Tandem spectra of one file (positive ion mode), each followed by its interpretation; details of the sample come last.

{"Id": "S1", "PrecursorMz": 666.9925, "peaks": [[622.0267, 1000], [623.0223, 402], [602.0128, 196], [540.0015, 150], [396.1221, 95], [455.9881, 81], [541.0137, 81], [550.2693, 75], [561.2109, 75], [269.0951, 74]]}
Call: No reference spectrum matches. No formula scored well. tR 188 s.

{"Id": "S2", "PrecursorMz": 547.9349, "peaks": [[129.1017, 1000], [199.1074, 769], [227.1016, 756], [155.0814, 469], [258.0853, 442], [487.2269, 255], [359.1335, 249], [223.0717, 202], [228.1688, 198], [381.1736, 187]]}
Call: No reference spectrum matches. No formula scored well. tR 201 s.

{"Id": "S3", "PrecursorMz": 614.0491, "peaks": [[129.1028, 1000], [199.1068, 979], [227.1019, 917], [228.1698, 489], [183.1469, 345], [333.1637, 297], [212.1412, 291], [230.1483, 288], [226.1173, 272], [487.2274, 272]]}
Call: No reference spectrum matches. No formula scored well. tR 217 s.

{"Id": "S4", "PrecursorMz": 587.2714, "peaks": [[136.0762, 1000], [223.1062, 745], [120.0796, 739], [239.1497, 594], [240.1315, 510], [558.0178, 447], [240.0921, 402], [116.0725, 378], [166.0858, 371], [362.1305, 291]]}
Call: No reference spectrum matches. No formula scored well. Low-mass fragments fit 136.0762 C8H10NO+. Often a marker: 136.0762 (tyrosine immonium); isomers are possible. tR 223 s.

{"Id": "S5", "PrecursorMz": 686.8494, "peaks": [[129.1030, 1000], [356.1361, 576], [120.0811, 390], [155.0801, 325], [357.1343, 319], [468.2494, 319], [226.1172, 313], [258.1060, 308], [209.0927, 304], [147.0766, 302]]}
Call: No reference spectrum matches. No formula scored well. Low-mass fragments fit 120.0811 C8H10N+. Often a marker: 120.0811 (phenylalanine immonium); isomers are possible. tR 224 s.

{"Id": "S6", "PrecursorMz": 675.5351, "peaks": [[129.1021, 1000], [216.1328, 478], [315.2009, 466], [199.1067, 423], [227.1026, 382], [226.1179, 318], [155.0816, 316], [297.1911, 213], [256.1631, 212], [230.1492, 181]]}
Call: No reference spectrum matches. No formula scored well. tR 226 s.

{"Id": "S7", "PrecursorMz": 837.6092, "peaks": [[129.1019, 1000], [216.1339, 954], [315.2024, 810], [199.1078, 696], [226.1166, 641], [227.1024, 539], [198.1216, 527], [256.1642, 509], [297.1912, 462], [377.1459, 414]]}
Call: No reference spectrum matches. No formula scored well. tR 230 s.

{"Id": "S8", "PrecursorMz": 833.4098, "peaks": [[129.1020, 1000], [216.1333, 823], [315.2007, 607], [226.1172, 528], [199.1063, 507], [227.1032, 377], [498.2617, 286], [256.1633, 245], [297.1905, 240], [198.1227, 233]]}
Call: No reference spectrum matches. No formula scored well. tR 234 s.

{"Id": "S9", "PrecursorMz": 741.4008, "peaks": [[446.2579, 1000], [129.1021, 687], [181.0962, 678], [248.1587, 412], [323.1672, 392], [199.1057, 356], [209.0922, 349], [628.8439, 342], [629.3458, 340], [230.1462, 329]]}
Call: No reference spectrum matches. No formula scored well. tR 236 s.

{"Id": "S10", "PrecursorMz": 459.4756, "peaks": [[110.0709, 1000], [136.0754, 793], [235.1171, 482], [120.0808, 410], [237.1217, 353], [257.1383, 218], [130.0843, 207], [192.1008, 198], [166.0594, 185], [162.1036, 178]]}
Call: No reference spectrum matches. No formula scored well. Low-mass fragments fit 120.0808 C8H10N+. Often a marker: 120.0808 (phenylalanine immonium); isomers are possible. tR 250 s.

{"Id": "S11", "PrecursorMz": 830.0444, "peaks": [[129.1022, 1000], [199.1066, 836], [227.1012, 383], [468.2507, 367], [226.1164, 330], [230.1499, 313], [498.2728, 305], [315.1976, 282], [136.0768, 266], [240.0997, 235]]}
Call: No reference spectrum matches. No formula scored well. tR 275 s.

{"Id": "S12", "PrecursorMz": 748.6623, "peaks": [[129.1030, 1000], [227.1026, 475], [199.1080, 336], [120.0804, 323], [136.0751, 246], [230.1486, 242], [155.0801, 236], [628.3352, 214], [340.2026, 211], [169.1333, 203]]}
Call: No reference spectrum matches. No formula scored well. Low-mass fragments fit 120.0804 C8H10N+. Often a marker: 120.0804 (phenylalanine immonium); isomers are possible. tR 277 s.

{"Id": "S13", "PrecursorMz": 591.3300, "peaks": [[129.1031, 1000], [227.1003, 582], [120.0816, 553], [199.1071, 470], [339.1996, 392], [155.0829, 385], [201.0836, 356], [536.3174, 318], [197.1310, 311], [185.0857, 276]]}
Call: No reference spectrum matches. No formula scored well. Low-mass fragments fit 120.0816 C8H10N+. Often a marker: 120.0816 (phenylalanine immonium); isomers are possible. tR 280 s.

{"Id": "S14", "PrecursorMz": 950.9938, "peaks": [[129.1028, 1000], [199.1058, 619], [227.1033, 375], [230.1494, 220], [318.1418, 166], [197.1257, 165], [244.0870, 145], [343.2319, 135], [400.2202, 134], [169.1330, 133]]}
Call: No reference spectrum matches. No formula scored well. tR 285 s.

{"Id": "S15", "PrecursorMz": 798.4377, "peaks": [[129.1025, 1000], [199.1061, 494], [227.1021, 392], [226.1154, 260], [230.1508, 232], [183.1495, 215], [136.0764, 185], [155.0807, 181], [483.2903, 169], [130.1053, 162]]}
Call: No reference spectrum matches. No formula scored well. Low-mass fragments fit 136.0764 C8H10NO+. Often a marker: 136.0764 (tyrosine immonium); isomers are possible. tR 286 s.

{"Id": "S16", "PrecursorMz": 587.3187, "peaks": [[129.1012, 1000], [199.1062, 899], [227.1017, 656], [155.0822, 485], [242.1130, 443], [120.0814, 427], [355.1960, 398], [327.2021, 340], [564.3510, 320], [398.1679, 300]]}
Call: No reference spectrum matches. No formula scored well. Low-mass fragments fit 120.0814 C8H10N+. Often a marker: 120.0814 (phenylalanine immonium); isomers are possible. tR 286 s.

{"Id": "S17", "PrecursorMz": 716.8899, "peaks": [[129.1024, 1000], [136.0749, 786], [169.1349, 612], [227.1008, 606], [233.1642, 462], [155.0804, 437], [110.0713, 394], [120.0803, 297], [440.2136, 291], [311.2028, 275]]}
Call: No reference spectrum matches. No formula scored well. Low-mass fragments fit 120.0803 C8H10N+. Often a marker: 120.0803 (phenylalanine immonium); isomers are possible. tR 289 s.

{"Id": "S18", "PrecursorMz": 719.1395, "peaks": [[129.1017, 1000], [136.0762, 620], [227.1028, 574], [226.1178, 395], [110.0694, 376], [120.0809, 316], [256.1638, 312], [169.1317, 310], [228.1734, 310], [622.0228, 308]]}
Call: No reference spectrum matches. No formula scored well. Low-mass fragments fit 136.0762 C8H10NO+, 120.0809 C8H10N+. Often a marker: 136.0762 (tyrosine immonium), 120.0809 (phenylalanine immonium); isomers are possible. tR 295 s.

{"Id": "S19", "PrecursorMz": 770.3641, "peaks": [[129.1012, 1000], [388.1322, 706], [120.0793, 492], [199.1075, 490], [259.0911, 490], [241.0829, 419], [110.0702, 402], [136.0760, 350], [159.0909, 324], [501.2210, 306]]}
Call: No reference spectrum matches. No formula scored well. tR 301 s.

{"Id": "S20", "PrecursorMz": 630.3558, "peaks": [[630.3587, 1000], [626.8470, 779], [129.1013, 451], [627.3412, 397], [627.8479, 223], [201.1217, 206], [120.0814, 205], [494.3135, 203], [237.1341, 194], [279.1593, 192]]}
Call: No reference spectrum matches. No formula scored well. Low-mass fragments fit 120.0814 C8H10N+. Often a marker: 120.0814 (phenylalanine immonium); isomers are possible. tR 303 s.

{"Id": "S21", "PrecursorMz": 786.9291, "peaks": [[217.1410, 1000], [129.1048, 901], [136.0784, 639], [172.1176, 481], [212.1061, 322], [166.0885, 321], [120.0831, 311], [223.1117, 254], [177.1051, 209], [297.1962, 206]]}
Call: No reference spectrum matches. No formula scored well. Low-mass fragments fit 172.1176 C6H14N5O+. tR 314 s.

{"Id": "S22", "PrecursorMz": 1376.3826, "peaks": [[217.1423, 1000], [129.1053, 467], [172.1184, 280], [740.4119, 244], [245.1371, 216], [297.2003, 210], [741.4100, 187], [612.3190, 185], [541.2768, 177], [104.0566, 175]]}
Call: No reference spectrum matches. No formula scored well. tR 318 s.

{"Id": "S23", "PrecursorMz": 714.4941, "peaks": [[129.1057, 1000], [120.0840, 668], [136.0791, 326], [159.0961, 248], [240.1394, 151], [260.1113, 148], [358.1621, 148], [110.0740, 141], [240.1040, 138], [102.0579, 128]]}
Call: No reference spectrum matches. No formula scored well. tR 319 s.

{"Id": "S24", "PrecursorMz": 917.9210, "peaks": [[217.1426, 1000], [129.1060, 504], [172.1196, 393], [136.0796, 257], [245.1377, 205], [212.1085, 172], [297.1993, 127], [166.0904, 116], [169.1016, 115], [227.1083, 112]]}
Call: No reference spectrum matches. No formula scored well. Low-mass fragments fit 169.1016 C13H13+. tR 320 s.

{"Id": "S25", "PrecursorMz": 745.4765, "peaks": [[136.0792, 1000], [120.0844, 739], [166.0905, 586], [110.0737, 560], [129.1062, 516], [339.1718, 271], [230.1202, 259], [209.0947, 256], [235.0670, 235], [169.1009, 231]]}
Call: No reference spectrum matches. No formula scored well. Low-mass fragments fit 169.1009 C13H13+. tR 321 s.

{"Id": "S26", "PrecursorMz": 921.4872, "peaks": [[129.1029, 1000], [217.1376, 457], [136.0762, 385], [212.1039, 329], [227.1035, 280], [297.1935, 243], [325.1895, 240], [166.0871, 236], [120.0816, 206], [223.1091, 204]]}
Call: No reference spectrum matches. No formula scored well. Low-mass fragments fit 136.0762 C8H10NO+, 120.0816 C8H10N+. Often a marker: 136.0762 (tyrosine immonium), 120.0816 (phenylalanine immonium); isomers are possible. tR 325 s.

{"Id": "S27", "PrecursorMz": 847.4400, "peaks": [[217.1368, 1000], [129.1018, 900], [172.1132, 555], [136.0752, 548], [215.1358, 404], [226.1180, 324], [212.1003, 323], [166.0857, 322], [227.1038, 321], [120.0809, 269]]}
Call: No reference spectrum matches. No formula scored well. Low-mass fragments fit 120.0809 C8H10N+. Often a marker: 120.0809 (phenylalanine immonium); isomers are possible. tR 339 s.

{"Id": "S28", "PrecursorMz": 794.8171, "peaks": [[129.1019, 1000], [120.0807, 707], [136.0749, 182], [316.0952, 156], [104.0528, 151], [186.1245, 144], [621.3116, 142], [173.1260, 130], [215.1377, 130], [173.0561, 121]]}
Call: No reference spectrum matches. No formula scored well. Low-mass fragments fit 120.0807 C8H10N+. Often a marker: 120.0807 (phenylalanine immonium); isomers are possible. tR 345 s.

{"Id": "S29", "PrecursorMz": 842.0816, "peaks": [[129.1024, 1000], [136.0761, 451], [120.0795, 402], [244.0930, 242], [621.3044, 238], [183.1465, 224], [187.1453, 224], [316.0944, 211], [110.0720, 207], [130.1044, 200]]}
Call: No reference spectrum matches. No formula scored well. Low-mass fragments fit 136.0761 C8H10NO+. Often a marker: 136.0761 (tyrosine immonium); isomers are possible. tR 348 s.

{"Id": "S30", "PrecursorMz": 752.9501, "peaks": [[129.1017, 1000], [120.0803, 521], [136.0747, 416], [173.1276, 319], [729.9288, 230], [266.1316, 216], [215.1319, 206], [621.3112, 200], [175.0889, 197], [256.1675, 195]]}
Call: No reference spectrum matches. No formula scored well. Low-mass fragments fit 120.0803 C8H10N+. Often a marker: 120.0803 (phenylalanine immonium); isomers are possible. tR 348 s.

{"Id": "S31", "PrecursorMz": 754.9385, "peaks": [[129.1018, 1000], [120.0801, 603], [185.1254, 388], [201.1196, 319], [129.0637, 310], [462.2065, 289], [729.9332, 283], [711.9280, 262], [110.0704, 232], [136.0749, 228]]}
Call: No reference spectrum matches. No formula scored well. Precursor loses HNCO to 711.9280. Low-mass fragments fit 120.0801 C8H10N+. Often a marker: 120.0801 (phenylalanine immonium); isomers are possible. tR 350 s.

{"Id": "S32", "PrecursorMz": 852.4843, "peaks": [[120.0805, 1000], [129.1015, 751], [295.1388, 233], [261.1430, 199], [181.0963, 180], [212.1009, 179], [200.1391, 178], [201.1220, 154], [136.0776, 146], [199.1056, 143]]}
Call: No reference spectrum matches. No formula scored well. Low-mass fragments fit 120.0805 C8H10N+. Often a marker: 120.0805 (phenylalanine immonium); isomers are possible. tR 357 s.

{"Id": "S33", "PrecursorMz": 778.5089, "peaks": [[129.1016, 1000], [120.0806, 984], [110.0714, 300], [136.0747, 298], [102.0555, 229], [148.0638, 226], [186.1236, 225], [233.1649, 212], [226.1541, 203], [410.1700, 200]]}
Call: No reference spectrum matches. No formula scored well. Low-mass fragments fit 120.0806 C8H10N+, 102.0555 C4H8NO2+. Often a marker: 120.0806 (phenylalanine immonium); isomers are possible. tR 357 s.

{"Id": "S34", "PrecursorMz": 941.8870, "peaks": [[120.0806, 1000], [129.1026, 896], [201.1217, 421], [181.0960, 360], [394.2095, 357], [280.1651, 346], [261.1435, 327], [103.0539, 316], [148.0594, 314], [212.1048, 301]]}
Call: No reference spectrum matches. No formula scored well. Low-mass fragments fit 120.0806 C8H10N+, 103.0539 C8H7+. Often a marker: 120.0806 (phenylalanine immonium); isomers are possible. tR 362 s.

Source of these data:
Organism: Homo sapiens
Instrument: maXis
Run details: material: gastrointestinal mucosal biopsy or stool; method: aqueous extract, maXis
Title: Human dataset
